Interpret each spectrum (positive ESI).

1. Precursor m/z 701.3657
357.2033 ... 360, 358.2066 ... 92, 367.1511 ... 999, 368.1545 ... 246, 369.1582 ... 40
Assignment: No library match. Formula candidates: C41H48F3N4O3+ (100% of fragment height). Eluted at 7.4 min.

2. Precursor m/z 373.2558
74.0970 ... 502, 81.0705 ... 114 (C6H9+), 95.0860 ... 199 (C7H11+), 107.0858 ... 286 (C8H11+), 109.1014 ... 250 (C8H13+), 125.0962 ... 106 (C8H13O+), 133.1012 ... 318, 149.0961 ... 999, 159.1169 ... 112, 161.0961 ... 195 (C11H13O+), 163.1118 ... 111 (C11H15O+), 164.1066 ... 105, 227.1429 ... 129, 269.1898 ... 822, 270.1929 ... 162, 297.1841 ... 134, 315.1943 ... 188, 373.2566 ... 683 (precursor)
Assignment: C18H38NaO6+; most likely C18H38O6 as [M+Na]+. No structure assigned. Class: Organooxygen compounds. Another ion of the same compound would help confirm this. Confidence 0.89. Eluted at 7.4 min.

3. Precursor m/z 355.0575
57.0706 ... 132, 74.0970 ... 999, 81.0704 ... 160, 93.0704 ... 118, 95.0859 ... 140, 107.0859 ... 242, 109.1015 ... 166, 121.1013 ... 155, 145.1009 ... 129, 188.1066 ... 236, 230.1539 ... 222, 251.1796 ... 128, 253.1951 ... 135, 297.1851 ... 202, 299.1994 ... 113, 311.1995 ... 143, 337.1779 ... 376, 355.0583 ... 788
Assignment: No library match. No confident formula. Low-mass fragments fit 109.1015 C8H13+, 107.0859 C8H11+, 95.0859 C7H11+, 93.0704 C7H9+, 81.0704 C6H9+, 74.0970 C4H12N+. Eluted at 7.5 min.

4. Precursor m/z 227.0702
131.0856 ... 59, 143.0854 ... 77 (C11H11+), 145.1010 ... 85, 147.0803 ... 83, 153.0699 ... 62 (C12H9+), 157.0648 ... 56 (C11H9O+), 157.1011 ... 74, 159.0804 ... 57, 159.1168 ... 52, 168.0568 ... 478 (C12H8O+•), 169.0604 ... 67, 171.0804 ... 118 (C12H11O+), 171.1166 ... 79, 183.0804 ... 524 (C13H11O+), 184.0841 ... 86, 185.0964 ... 126, 185.1323 ... 87, 227.0699 ... 999 (precursor)
Assignment: C14H11O3+; most likely C14H10O3 as [M+H]+. No structure assigned. Confidence 0.76. Eluted at 7.5 min.

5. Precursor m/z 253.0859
81.0704 ... 29, 95.0859 ... 38, 109.1014 ... 28, 155.0855 ... 41 (C12H11+), 157.1013 ... 29, 159.1169 ... 30, 169.1011 ... 35 (C13H13+), 171.1168 ... 39, 183.1169 ... 45, 185.1325 ... 27, 197.1325 ... 77, 199.1480 ... 26, 211.1123 ... 27, 211.1476 ... 52, 237.0544 ... 242 (C15H9O3+), 238.0620 ... 476 (C15H10O3+•), 239.0656 ... 80, 253.0857 ... 999 (precursor)
Assignment: C16H13O3+; most likely C16H12O3 as [M+H]+. No structure assigned. Confidence 0.81. Eluted at 7.6 min.

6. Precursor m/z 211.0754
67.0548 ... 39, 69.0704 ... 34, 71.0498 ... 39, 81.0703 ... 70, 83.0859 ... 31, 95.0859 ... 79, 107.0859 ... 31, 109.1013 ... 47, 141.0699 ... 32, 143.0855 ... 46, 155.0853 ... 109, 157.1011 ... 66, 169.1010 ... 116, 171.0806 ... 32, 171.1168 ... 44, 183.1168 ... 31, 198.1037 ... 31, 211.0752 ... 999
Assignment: Tentative composition C14H11O2+. This spectrum alone may not be enough to confirm it. Eluted at 7.6 min.

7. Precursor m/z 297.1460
81.0704 ... 135 (C6H9+), 93.0703 ... 113 (C7H9+), 95.0860 ... 170 (C7H11+), 107.0858 ... 138 (C8H11+), 131.0856 ... 111, 133.1012 ... 177, 145.1012 ... 176, 147.0805 ... 166 (C10H11O+), 155.0855 ... 169 (C12H11+), 159.1168 ... 173, 171.1168 ... 117 (C13H15+), 183.1168 ... 122 (C14H15+), 197.1324 ... 221 (C15H17+), 211.1481 ... 274 (C16H19+), 251.1790 ... 130, 253.1948 ... 584, 254.1984 ... 111, 297.1464 ... 999 (precursor)
Assignment: C17H22NaO3+; most likely C17H22O3 as [M+Na]+. No structure assigned. Another ion of the same compound would help confirm this. Confidence 0.91. Eluted at 7.6 min.

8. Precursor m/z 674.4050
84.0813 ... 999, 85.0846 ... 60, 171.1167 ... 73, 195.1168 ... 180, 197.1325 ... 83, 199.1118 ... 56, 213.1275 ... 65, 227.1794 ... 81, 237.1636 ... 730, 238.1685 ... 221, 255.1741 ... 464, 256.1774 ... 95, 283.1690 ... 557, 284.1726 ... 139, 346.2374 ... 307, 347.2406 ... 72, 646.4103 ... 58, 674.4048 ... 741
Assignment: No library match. No confident formula. Low-mass fragments fit 171.1167 C13H15+, 84.0813 C5H10N+. Commonly read as 84.0813 (lysine or pipecolate immonium), though other structures fit. Eluted at 7.6 min.

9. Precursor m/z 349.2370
69.0704 ... 137 (C5H9+), 74.0970 ... 339, 95.0859 ... 145 (C7H11+), 97.1016 ... 155 (C7H13+), 107.0858 ... 198 (C8H11+), 109.1015 ... 180 (C8H13+), 133.1012 ... 425, 145.1011 ... 155, 147.1168 ... 599, 159.1169 ... 147, 161.1326 ... 145 (C12H17+), 163.0752 ... 152 (C10H11O2+), 173.1325 ... 307, 199.1483 ... 138 (C15H19+), 241.1947 ... 190 (C18H25+), 253.1948 ... 249 (C19H25+), 271.2052 ... 999 (C19H27O+), 289.2155 ... 363
Assignment: C21H33O4+; most likely C21H32O4 as [M+H]+. No structure assigned. Confidence 0.83. Eluted at 7.6 min.

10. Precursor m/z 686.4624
147.1168 ... 119, 189.1274 ... 42 (C13H17O+), 271.2054 ... 999 (C19H27O+), 272.2088 ... 240, 317.2108 ... 80 (C20H29O3+), 335.2214 ... 111 (C20H31O4+)
Assignment: C40H64NO8+; most likely C40H60O8 as [M+NH4]+. No structure assigned. Confidence 0.78. Eluted at 7.6 min.

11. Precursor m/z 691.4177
357.2033 ... 999 (C20H30NaO4+), 358.2068 ... 252, 375.2140 ... 344 (C20H32NaO5+), 376.2175 ... 87
Assignment: Composition C40H60NaO8+; not identified further. A better scan would help confirm this. Confidence 0.97. Eluted at 7.6 min.

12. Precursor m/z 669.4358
85.0653 ... 126 (C5H9O+), 121.1013 ... 43, 125.0962 ... 50 (C8H13O+), 133.1012 ... 48, 147.1167 ... 236, 149.0959 ... 141, 161.0960 ... 51 (C11H13O+), 161.1324 ... 75 (C12H17+), 165.1273 ... 45 (C11H17O+), 173.0958 ... 46 (C12H13O+), 189.1272 ... 86 (C13H17O+), 225.1274 ... 105 (C16H17O+), 229.1581 ... 54 (C16H21O+), 253.1948 ... 50 (C19H25+), 267.1741 ... 149 (C19H23O+), 271.2053 ... 999 (C19H27O+), 272.2085 ... 259, 321.1647 ... 60 (C25H21+)
Assignment: Tentative composition C40H61O8+. Confidence 0.60. Eluted at 7.6 min.

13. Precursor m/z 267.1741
121.1013 ... 151, 155.0855 ... 149 (C12H11+), 159.1167 ... 389, 171.1168 ... 114 (C13H15+), 185.0594 ... 224, 185.1324 ... 208 (C14H17+), 197.0966 ... 125 (C14H13O+), 197.1322 ... 219 (C15H17+), 203.1429 ... 245 (C14H19O+), 207.1167 ... 151 (C16H15+), 209.1320 ... 115 (C16H17+), 224.1192 ... 217 (C16H16O+•), 225.1270 ... 999 (C16H17O+), 226.1307 ... 200, 227.1430 ... 112 (C16H19O+), 237.0542 ... 172, 241.0857 ... 374, 267.1739 ... 381 (precursor)
Assignment: Tentative composition C19H23O+. Confidence 0.73. Eluted at 7.6 min.
Possible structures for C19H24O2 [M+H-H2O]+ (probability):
- Methyltrienolone, CC1(O)CCC2C3CCC4=CC(=O)CCC4=C3C=CC21C: 30%
- other: 70%

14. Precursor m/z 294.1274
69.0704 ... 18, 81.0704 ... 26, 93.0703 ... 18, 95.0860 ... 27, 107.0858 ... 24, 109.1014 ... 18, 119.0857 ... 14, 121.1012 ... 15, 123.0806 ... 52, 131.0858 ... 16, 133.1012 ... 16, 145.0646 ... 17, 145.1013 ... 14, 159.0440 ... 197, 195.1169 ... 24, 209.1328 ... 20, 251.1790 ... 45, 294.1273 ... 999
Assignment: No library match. No confident formula. Low-mass fragments fit 145.0646 C10H9O+, 123.0806 C8H11O+, 119.0857 C9H11+, 109.1014 C8H13+, 107.0858 C8H11+, 95.0860 C7H11+, 93.0703 C7H9+, 81.0704 C6H9+, 69.0704 C5H9+. Eluted at 7.7 min.

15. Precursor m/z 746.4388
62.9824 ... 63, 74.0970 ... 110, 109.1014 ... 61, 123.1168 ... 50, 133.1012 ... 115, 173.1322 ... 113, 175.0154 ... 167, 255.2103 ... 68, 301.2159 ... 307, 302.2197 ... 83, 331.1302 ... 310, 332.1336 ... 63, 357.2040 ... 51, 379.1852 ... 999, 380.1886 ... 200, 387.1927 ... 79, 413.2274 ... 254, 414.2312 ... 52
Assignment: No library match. No confident formula. Low-mass fragments fit 109.1014 C8H13+. Eluted at 7.7 min.

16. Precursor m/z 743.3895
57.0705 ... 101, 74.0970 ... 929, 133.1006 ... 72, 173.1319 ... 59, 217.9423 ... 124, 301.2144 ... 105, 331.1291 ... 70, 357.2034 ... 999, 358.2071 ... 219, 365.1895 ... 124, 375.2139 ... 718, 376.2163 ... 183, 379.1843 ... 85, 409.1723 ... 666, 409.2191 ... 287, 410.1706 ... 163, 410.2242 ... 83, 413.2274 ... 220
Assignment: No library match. No confident formula. Low-mass fragments fit 74.0970 C4H12N+. Eluted at 7.7 min.

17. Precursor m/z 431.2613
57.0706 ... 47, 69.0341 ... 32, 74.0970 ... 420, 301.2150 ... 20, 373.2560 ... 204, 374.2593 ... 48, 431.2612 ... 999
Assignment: Composition C20H40NaO8+; not identified further. Another ion of the same compound would help confirm this. Eluted at 7.7 min.

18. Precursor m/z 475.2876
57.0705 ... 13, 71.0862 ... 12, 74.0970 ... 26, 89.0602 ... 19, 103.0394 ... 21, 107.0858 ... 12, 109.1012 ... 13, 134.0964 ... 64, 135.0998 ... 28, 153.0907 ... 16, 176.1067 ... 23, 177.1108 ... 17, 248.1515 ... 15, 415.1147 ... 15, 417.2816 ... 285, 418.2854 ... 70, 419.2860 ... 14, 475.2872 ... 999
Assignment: Composition C22H44NaO9+; not identified further. Another ion of the same compound would help confirm this. Eluted at 7.7 min.

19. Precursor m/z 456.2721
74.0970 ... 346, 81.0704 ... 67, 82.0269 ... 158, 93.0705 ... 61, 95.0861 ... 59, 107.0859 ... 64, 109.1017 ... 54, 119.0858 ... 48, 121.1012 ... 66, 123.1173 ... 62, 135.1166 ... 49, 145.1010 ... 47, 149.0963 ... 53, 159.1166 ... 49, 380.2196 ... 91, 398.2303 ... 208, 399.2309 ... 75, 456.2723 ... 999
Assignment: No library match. No confident formula. Low-mass fragments fit 119.0858 C9H11+, 109.1017 C8H13+, 107.0859 C8H11+, 95.0861 C7H11+, 93.0705 C7H9+, 81.0704 C6H9+, 74.0970 C4H12N+. Eluted at 7.8 min.

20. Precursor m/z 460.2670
60.0450 ... 377 (C2H6NO+), 74.0970 ... 724 (C4H12N+), 81.0704 ... 164 (C6H9+), 93.0704 ... 153 (C7H9+), 95.0859 ... 209 (C7H11+), 105.0702 ... 140 (C8H9+), 107.0859 ... 309 (C8H11+), 109.1015 ... 160 (C8H13+), 119.0856 ... 150 (C9H11+), 121.1013 ... 151, 133.1012 ... 150, 135.1169 ... 156, 147.1167 ... 158, 163.0753 ... 393 (C10H11O2+), 167.1067 ... 118 (C10H15O2+), 285.1848 ... 149 (C19H25O2+), 346.2733 ... 265, 460.2668 ... 999 (precursor)
Assignment: Tentative composition C24H39NNaO6+. Another ion of the same compound would help confirm this. Confidence 0.89. Eluted at 7.8 min.

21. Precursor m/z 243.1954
69.0705 ... 250 (C5H9+), 81.0704 ... 467 (C6H9+), 83.0860 ... 266 (C6H11+), 95.0859 ... 547 (C7H11+), 105.0702 ... 270 (C8H9+), 107.0858 ... 328 (C8H11+), 109.1015 ... 393 (C8H13+), 119.0857 ... 233 (C9H11+), 133.1012 ... 329, 143.0855 ... 218, 145.1011 ... 278, 147.1168 ... 292, 157.1010 ... 208, 159.1167 ... 306, 173.1324 ... 323, 187.1480 ... 226, 215.0700 ... 999, 217.1221 ... 431
Assignment: Tentative composition C14H27O3+. Confidence 0.58. Eluted at 7.8 min.

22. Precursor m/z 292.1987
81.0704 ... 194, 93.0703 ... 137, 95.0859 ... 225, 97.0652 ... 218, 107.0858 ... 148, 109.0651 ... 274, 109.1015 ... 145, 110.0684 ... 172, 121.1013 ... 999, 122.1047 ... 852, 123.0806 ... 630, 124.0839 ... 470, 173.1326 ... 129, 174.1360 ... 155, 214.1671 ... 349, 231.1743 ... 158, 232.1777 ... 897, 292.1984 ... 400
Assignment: C18H27O3+; most likely C18H26O3 as [M+H]+. No structure assigned. What was isolated is the M+1 isotope of that ion. Confidence 0.82. Eluted at 7.8 min.

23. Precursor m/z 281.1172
81.0704 ... 49 (C6H9+), 91.0547 ... 359 (C7H7+), 95.0860 ... 64 (C7H11+), 181.1012 ... 42 (C14H13+), 193.1013 ... 51 (C15H13+), 195.1168 ... 43 (C15H15+), 197.1325 ... 46 (C15H17+), 198.1271 ... 52, 221.0961 ... 77 (C16H13O+), 249.0909 ... 999 (C17H13O2+), 250.0943 ... 209, 267.1013 ... 68 (C17H15O3+), 268.0364 ... 107
Assignment: C18H17O3+; most likely C18H16O3 as [M+H]+. No structure assigned. Confidence 0.79. Eluted at 7.9 min.

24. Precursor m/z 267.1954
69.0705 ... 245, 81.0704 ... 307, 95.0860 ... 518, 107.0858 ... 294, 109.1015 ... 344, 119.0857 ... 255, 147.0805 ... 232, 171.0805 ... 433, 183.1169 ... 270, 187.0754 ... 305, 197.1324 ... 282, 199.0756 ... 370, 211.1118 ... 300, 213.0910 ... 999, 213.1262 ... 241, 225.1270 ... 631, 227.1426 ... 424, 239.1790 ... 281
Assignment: Tentative composition C16H27O3+. Some main peaks are unassigned, so the spectrum may be mixed. Eluted at 7.9 min.

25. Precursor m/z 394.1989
57.0706 ... 43 (C4H9+), 74.0970 ... 440 (C4H12N+), 353.1721 ... 999 (C20H26NaO4+), 354.1755 ... 243, 394.1997 ... 46 (precursor)
Assignment: C22H29NNaO4+; most likely C22H29NO4 as [M+Na]+. No structure assigned. Another ion of the same compound would help confirm this. Confidence 0.73. Eluted at 7.9 min.

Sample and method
Source given for the study: environmental samples
Instrument: Q Exactive HF
Preparation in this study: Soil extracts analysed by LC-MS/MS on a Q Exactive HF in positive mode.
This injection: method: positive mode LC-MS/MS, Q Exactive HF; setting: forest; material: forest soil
Data set: Tuebingen Forest Soil Meta-Metabolome
